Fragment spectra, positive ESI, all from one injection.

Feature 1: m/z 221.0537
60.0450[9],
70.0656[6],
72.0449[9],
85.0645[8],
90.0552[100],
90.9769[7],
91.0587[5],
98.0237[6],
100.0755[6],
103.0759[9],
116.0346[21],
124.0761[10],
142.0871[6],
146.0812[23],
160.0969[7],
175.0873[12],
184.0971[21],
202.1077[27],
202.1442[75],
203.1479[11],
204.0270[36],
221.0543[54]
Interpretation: Composition C8H10N2NaO4+; not identified further. Another ion of the same compound would help confirm this. RT = 33 s

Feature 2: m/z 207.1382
56.9654[49],
81.0702[24] (C6H9+),
84.9598[41],
91.0544[13] (C7H7+),
93.0702[13] (C7H9+),
97.0650[10] (C6H9O+),
99.0444[13] (C5H7O2+),
99.0807[12] (C6H11O+),
105.0699[16] (C8H9+),
109.0652[13] (C7H9O+),
111.0806[9] (C7H11O+),
113.0601[10] (C6H9O2+),
119.0858[12] (C9H11+),
123.0805[10] (C8H11O+),
133.1013[12] (C10H13+),
143.9972[16],
144.0334[84],
145.1013[10] (C11H13+),
147.1172[37] (C11H15+),
149.0594[12] (C9H9O2+),
153.0382[67],
161.0965[10] (C11H13O+),
161.1325[57] (C12H17+),
162.0435[13],
163.1117[13] (C11H15O+),
171.1171[40] (C13H15+),
189.1272[84] (C13H17O+),
207.1378[100] (C13H19O2+ precursor)
Interpretation: Composition C13H19O2+; not identified further. (p = 1.00). RT = 216 s

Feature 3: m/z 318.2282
81.0702[8] (C6H9+),
84.0809[14] (C5H10N+),
95.0860[6] (C7H11+),
100.0759[11] (C5H10NO+),
101.0600[16] (C5H9O2+),
112.0759[22] (C6H10NO+),
130.0866[21] (C6H12NO2+),
157.0544[6],
160.0104[7],
165.1280[11] (C11H17O+),
182.1543[8] (C11H20NO+),
264.1966[17] (C16H26NO2+),
272.0534[6],
300.2158[33],
318.2281[100] (C16H32NO5+ precursor)
Interpretation: C16H32NO5+; most likely C16H31NO5 as [M+H]+. No structure assigned. (p = 0.97). RT = 181 s

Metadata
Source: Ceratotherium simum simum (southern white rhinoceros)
MS platform: Q Exactive
Study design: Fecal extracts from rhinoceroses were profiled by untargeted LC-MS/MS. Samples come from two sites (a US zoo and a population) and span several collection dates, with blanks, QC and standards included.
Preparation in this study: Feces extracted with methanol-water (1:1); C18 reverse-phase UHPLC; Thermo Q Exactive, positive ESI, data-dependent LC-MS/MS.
Run details: method: C18 reverse phase, positive ESI, Q Exactive; sex: female; health: healthy; setting: zoo; material: feces; latitude and longitude as deposited: 32.88 N, 117.23 W; extract: methanol-water (1:1)
Study: SD Zoo - Rhino fecal samples 2019
MassIVE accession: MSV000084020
